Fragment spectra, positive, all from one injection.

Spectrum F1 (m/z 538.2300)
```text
137.0598|100 "C8H9O2+",
341.1387|39 "C20H21O5+",
359.1492|22 "C20H23O6+",
323.1276|13,
163.0755|12 "C10H11O2+",
291.1011|12 "C19H15O3+",
131.0492|10 "C9H7O+",
85.0286|7 "C4H5O2+",
305.1166|5,
263.1064|5 "C18H15O2+"
```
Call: [M+NH4]+ of C26H32O11; a weak lead is Matairesinoside, COc1cc(CC2COC(=O)C2Cc2ccc(OC3OC(CO)C(O)C(O)C3O)c(OC)c2)ccc1O or something close to it. Confidence 0.52. It comes off at 169 s.
Possible structures for C26H32O11 [M+NH4]+ (probability): Matairesinoside, COc1cc(CC2COC(=O)C2Cc2ccc(OC3OC(CO)C(O)C(O)C3O)c(OC)c2)ccc1O (0.52) | Styraxlignolide d, COc1cc(CC2C(=O)OCC2Cc2ccc(OC3OC(CO)C(O)C(O)C3O)c(OC)c2)ccc1O (0.08) | something else (0.40)

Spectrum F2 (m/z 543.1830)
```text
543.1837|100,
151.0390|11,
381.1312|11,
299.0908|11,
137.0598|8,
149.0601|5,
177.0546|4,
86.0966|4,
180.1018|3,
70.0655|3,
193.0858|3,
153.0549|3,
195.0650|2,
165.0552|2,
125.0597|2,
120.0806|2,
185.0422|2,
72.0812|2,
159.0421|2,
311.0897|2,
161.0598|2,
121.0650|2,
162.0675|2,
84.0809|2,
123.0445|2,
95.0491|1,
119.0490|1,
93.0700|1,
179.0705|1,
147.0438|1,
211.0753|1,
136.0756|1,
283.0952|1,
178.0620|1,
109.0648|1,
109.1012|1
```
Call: Mass differences fit C6H10O5 to 381.1312. Fragments with one fitting formula: 153.0549 C8H9O3+, 123.0445 C7H7O2+, 120.0806 C8H10N+, 109.1012 C8H13+, 93.0700 C7H9+, 86.0966 C5H12N+, 84.0809 C5H10N+, 72.0812 C4H10N+, 70.0655 C4H8N+. Often a marker: 120.0806 (phenylalanine immonium), 86.0966 (leucine or isoleucine immonium), 70.0655 (proline immonium); isomers are possible. It comes off at 170 s.

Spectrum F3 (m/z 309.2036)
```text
291.1951|100 "C18H27O3+",
95.0492|89 "C6H7O+",
81.0701|85 "C6H9+",
59.0496|76 "C3H7O+",
93.0699|53 "C7H9+",
273.1844|52 "C18H25O2+",
123.0805|50 "C8H11O+",
109.0648|50 "C7H9O+",
309.2070|47 "C18H29O4+ (precursor)",
67.0546|42 "C5H7+",
107.0855|39 "C8H11+",
95.0855|39 "C7H11+",
121.1012|35,
163.1118|35 "C11H15O+",
145.1014|29 "C11H13+",
125.0962|28 "C8H13O+",
133.1012|28 "C10H13+",
79.0544|27 "C6H7+",
105.0698|27 "C8H9+",
166.1230|26,
97.1012|26 "C7H13+",
119.0857|26 "C9H11+",
131.0855|26 "C10H11+",
135.1167|26 "C10H15+",
99.0804|24 "C6H11O+",
109.1012|24 "C8H13+",
159.1167|24 "C12H15+",
126.0913|23,
83.0857|23 "C6H11+",
97.0648|22 "C6H9O+",
137.0961|21 "C9H13O+",
165.0909|20 "C10H13O2+",
147.0802|20 "C10H11O+",
277.0855|20,
91.0543|20 "C7H7+",
57.0340|19 "C3H5O+"
```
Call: Best ion formula, uncertain: C18H29O4+. Confidence 0.80. It comes off at 172 s.

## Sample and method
Species: Homo sapiens
Acquired on: Q Exactive
Method: C18 positive ESI, Q Exactive
Material: feces
Extract: ethanol-water (9:1)
Clinical group: healthy
Data set: Amerindians UrbanizationGradient
Tags: feces, urine, skin, urban
